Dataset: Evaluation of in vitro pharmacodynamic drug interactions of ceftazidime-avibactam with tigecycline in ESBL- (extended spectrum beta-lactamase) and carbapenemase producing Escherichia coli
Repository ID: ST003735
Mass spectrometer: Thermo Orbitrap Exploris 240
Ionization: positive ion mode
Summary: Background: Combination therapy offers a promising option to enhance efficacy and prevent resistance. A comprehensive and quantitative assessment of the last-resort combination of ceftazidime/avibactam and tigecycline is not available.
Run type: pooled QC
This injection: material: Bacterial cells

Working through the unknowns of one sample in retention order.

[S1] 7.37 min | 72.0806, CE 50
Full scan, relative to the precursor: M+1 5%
55.0541:100[C4H7+] 72.0807:93[precursor] 57.0572:14
Result: The ion is C4H10N+. Estimated probability 1.00.

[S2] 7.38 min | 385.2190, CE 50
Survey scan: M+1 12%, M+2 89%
70.0650:100[C4H8N+] 211.1077:43[C10H15N2O3+] 385.2185:39[precursor] 141.1025:37[C7H13N2O+] 169.0970:31[C8H13N2O2+] 85.0392:31[C3H5N2O+] 113.1076:28[C6H13N2+] 158.0927:25[C6H12N3O2+] 113.0346:24[C4H5N2O2+] 175.1188:21[C6H15N4O2+] 112.0871:18[C5H10N3+] 116.0707:13[C5H10NO2+] 60.0555:11 95.0608:10[C5H7N2+] 110.0714:9[C5H8N3+] 86.0966:7[C5H12N+] 228.1387:7 126.0456:6
Result: Tentative composition C16H29N6O5+. Estimated probability 0.53.

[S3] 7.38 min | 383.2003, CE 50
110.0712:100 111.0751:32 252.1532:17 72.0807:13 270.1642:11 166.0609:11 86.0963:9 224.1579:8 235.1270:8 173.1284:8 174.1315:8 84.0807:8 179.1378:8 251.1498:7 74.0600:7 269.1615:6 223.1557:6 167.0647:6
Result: Likely formula C18H27N3O6 ([M+H]+, ion C18H28N3O6+). What was isolated is the M+1 isotope of that ion. Estimated probability 0.93. The spectrum may be mixed.

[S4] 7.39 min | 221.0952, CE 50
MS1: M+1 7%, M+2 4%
150.0582:100[C5H12NO2S+] 104.0528:77[C4H10NS+] 56.0494:63[C3H6N+] 133.0317:61[C5H9O2S+] 61.0105:29[C2H5S+] 127.0868:19[C6H11N2O+] 130.0500:12[C5H8NO3+] 102.0551:10[C4H8NO2+] 84.0445:10[C4H6NO+] 60.0443:6[C2H6NO+] 82.0646:6[C5H8N+] 74.0598:5[C3H8NO+] 87.0262:4[C4H7S+] 173.0903:4 86.0963:4 175.0898:3 64.0244:3 88.0582:3
Result: Likely Alanyl-methionine, CSCCC(NC(=O)C(C)N)C(=O)O or a close isomer (C8H16N2O3S, [M+H]+). Estimated probability 0.75.
Ranked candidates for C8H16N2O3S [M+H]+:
  0.75 Alanyl-methionine, CSCCC(NC(=O)C(C)N)C(=O)O
  0.25 none of these

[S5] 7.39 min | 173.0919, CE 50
128.1068:100 86.0963:95[C5H12N+] 84.0443:79[C4H6NO+] 44.0494:72[C2H6N+] 60.0443:67[C2H6NO+] 87.0552:52[C3H7N2O+] 130.0497:47[C5H8NO3+] 56.0494:43[C3H6N+] 110.0963:34 72.0807:28[C4H10N+] 101.0709:28[C4H9N2O+] 69.0698:24[C5H9+] 58.0650:22[C3H8N+] 74.0598:15[C3H8NO+] 55.0541:15[C4H7+] 112.1123:15 84.0807:12[C5H10N+] 70.0287:12[C3H4NO+]
Result: The ion is C7H13N2O3+. Estimated probability 0.98. The spectrum may be mixed.

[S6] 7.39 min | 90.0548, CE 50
44.0494:100[C2H6N+] 90.0553:4[precursor] 57.0885:3 42.3251:3 42.6635:3 48.5930:3 54.4589:3
Result: The ion is C3H8NO2+. A better scan would help confirm this. Estimated probability 0.97.
Ranked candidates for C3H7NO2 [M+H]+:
  0.06 Alanine, CC(N)C(=O)O
  0.03 beta-Alanine, NCCC(=O)O
  0.03 Sarcosine, CNCC(=O)O
  0.88 none of these

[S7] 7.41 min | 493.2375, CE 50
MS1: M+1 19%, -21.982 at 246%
493.2371:100[precursor] 422.2007:84[C17H29N5NaO6+] 325.1482:27[C12H22N4NaO5+] 84.0809:13[C5H10N+] 222.1205:12[C9H17N3NaO2+] 110.0962:8[C7H12N+] 70.0653:7[C4H8N+] 155.1179:6[C8H15N2O+]
Result: Tentative composition C20H34N6NaO7+. Estimated probability 0.75.

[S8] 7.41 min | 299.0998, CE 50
140.1432:100[C9H18N+] 84.0808:49[C5H10N+] 98.0963:29[C6H12N+] 70.0649:23[C4H8N+] 293.8605:15 270.0169:14
Result: Likely formula C11H20N2O5 ([M+K]+, ion C11H20KN2O5+). This ion alone may not settle the call. Estimated probability 0.76.

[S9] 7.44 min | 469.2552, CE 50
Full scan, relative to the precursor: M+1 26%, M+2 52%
70.0650:100[C4H8N+] 120.0807:32[C8H10N+] 112.0869:22[C5H10N3+] 259.1552:15[C14H19N4O+] 322.1873:15[C15H24N5O3+] 469.2559:12[precursor] 305.1607:10[C15H21N4O3+] 60.0556:10 71.0491:6[C4H7O+] 157.1084:6[C6H13N4O+] 452.2281:6[C24H30N5O4+] 140.0816:4 115.0865:4 175.1189:3 217.1341:3 276.1826:3 98.0601:3 172.1121:3
Result: Likely Arg-Phe-Phe, NC(N)=NCCCC(N)C(=O)NC(Cc1ccccc1)C(=O)NC(Cc1ccccc1)C(=O)O or a close isomer (C24H32N6O4, [M+H]+). Likely class: Polypeptides. Estimated probability 0.71.
Ranked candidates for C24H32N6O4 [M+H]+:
  0.71 Arg-Phe-Phe, NC(N)=NCCCC(N)C(=O)NC(Cc1ccccc1)C(=O)NC(Cc1ccccc1)C(=O)O
  0.29 none of these

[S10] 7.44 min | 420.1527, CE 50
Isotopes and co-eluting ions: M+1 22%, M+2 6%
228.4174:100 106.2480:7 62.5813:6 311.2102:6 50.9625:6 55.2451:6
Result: The ion is C18H27KN3O6+. This ion alone may not settle the call. Much of the strong signal is not assigned to this ion.

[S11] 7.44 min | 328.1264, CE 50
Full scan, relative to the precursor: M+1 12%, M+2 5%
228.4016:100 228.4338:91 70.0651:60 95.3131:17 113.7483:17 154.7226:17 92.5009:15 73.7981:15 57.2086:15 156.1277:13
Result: The ion is C12H23KN3O5+. This ion alone may not settle the call. Much of the strong signal is not assigned to this ion.

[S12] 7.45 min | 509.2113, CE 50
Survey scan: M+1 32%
509.2124:100[precursor] 438.1747:30[C20H25N5NaO5+] 407.2354:6 72.0002:5 274.0175:4[C8H5N5NaO5+] 61.9759:4
Result: Tentative composition C23H30N6NaO6+. A better scan would help confirm this. Estimated probability 0.71.

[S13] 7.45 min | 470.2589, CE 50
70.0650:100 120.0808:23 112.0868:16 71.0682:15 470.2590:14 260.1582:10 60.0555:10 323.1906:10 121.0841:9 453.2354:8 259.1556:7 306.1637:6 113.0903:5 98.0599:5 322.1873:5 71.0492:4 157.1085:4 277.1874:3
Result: [M+H]+ of C24H32N6O4; a weak lead is Arg-Phe-Phe, NC(N)=NCCCC(N)C(=O)NC(Cc1ccccc1)C(=O)NC(Cc1ccccc1)C(=O)O or something close to it. Likely class: Polypeptides. What was isolated is the M+1 isotope of that ion. Estimated probability 0.65.

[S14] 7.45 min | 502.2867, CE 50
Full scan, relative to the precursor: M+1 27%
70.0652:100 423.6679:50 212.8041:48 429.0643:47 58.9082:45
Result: Tentative composition C22H40N5O8+. This ion alone may not settle the call. Much of the strong signal is not assigned to this ion.

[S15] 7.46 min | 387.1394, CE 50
70.0651:100[C4H8N+] 72.0808:75[C4H10N+] 118.0865:38[C5H12NO2+] 212.0920:32[C10H14NO4+] 84.0445:31[C4H6NO+] 55.0541:27[C4H7+] 187.1078:27[C8H15N2O3+] 166.0869:24[C9H12NO2+] 270.1563:23[C13H22N2O4+•] 150.0919:21[C9H12NO+] 168.1015:18[C9H14NO2+] 71.0731:15 113.0241:14[C5H5O3+] 148.0611:13[C5H10NO4+] 211.1081:11[C10H15N2O3+] 273.9027:11
Result: Tentative composition C16H23N2O9+. A better scan would help confirm this. Estimated probability 0.81. The spectrum may be mixed.

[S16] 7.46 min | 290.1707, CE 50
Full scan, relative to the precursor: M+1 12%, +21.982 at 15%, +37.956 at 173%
173.1283:100[C8H17N2O2+] 72.0806:86[C4H10N+] 74.0599:49[C3H8NO+] 101.0707:23[C4H9N2O+] 128.1068:18[C7H14NO+] 56.0494:17[C3H6N+] 84.0445:11[C4H6NO+] 110.0962:8[C7H12N+] 55.0541:8[C4H7+] 58.0650:7[C3H8N+] 129.1021:7[C6H13N2O+] 201.1244:5 189.1233:4 112.1124:3 187.1436:2 155.1176:2
Result: [M+H]+ of C12H23N3O5; a weak lead is Thr-Val-Ala, CC(NC(=O)C(NC(=O)C(N)C(C)O)C(C)C)C(=O)O or something close to it. Estimated probability 0.61.
Ranked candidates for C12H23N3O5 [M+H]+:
  0.61 Thr-Val-Ala, CC(NC(=O)C(NC(=O)C(N)C(C)O)C(C)C)C(=O)O
  0.39 none of these

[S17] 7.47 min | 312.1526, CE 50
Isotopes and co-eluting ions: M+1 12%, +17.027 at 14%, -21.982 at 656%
312.1527:100[precursor] 268.1276:93 241.1161:66[C9H18N2NaO4+] 197.0896:59[C7H14N2NaO3+] 112.0372:27[C3H7NNaO2+] 195.1106:22[C8H16N2NaO2+] 96.0419:20[C3H7NNaO+] 142.0476:9[C4H9NNaO3+] 220.0846:9 122.9215:9
Result: Likely formula C12H23N3O5 ([M+Na]+, ion C12H23N3NaO5+). Estimated probability 0.99.
Ranked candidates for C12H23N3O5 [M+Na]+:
  0.45 Thr-Val-Ala, CC(NC(=O)C(NC(=O)C(N)C(C)O)C(C)C)C(=O)O
  0.55 none of these

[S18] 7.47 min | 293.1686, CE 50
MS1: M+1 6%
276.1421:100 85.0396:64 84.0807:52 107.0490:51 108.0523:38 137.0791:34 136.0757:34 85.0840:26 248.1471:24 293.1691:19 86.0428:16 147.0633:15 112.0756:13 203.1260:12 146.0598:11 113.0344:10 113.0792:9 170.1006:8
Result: Likely formula C15H21N3O3 ([M+H]+, ion C15H22N3O3+). What was isolated is the M+1 isotope of that ion. Estimated probability 0.86.

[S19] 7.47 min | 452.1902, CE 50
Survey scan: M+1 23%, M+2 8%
452.1897:100[precursor] 70.0650:84[C4H8N+] 381.1557:29[C18H24KN5O2+•] 244.1293:19[C10H18N3O4+] 84.0444:19[C4H6NO+] 181.0980:13[C9H18KO+] 147.0766:11[C5H11N2O3+] 94.8759:10 184.1521:9 151.8298:9
Result: Likely formula C18H31N5O6 ([M+K]+, ion C18H31KN5O6+). Likely class: Polypeptides. This ion alone may not settle the call. Estimated probability 0.88.

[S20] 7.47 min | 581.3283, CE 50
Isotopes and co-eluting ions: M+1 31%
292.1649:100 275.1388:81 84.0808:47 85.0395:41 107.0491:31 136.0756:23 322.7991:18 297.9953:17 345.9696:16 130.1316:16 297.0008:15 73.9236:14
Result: Ranked ion formulas (unconfirmed): C27H45N6O8+ 0.31. Low-mass fragments fit 136.0756 C8H10NO+, 107.0491 C7H7O+, 85.0395 C3H5N2O+, 84.0808 C5H10N+. Commonly read as 136.0756 (tyrosine immonium), 84.0808 (lysine or pipecolate immonium), though other structures fit.

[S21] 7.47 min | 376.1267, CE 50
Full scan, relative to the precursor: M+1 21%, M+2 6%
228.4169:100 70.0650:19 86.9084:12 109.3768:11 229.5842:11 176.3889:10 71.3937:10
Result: The ion is C16H23KN3O5+. This ion alone may not settle the call. Much of the strong signal is not assigned to this ion.

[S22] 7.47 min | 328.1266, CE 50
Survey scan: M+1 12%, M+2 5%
70.0651:100[C4H8N+] 127.0864:32[C6H11N2O+] 155.0814:23[C7H11N2O2+] 75.9154:10
Result: Likely formula C12H23N3O5 ([M+K]+, ion C12H23KN3O5+). This ion alone may not settle the call. Estimated probability 0.83.

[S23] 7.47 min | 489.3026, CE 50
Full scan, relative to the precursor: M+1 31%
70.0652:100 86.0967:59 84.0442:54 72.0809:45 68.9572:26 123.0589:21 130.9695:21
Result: Low-mass fragments fit 86.0967 C5H12N+, 84.0442 C4H6NO+, 72.0809 C4H10N+, 70.0652 C4H8N+. Commonly read as 86.0967 (leucine or isoleucine immonium), 84.0442 (glutamate or glutamine fragment), 70.0652 (proline immonium), though other structures fit.

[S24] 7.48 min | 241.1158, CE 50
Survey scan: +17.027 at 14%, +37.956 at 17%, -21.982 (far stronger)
241.1167:100[precursor] 70.0651:78[C4H8N+] 142.0475:78[C4H9NNaO3+] 72.0806:50[C4H10N+] 198.9881:46 110.9887:43 159.9206:40 146.9689:39 59.0551:38
Result: Likely formula C9H18N2O4 ([M+Na]+, ion C9H18N2NaO4+). A better scan would help confirm this. Estimated probability 0.79.

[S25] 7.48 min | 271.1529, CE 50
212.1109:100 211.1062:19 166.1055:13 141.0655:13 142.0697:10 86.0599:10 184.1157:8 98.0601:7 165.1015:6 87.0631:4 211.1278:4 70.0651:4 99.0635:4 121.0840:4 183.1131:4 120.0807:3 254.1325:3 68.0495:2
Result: Low-mass fragments fit 98.0601 C5H8NO+, 86.0599 C4H8NO+. The spectrum may be mixed.
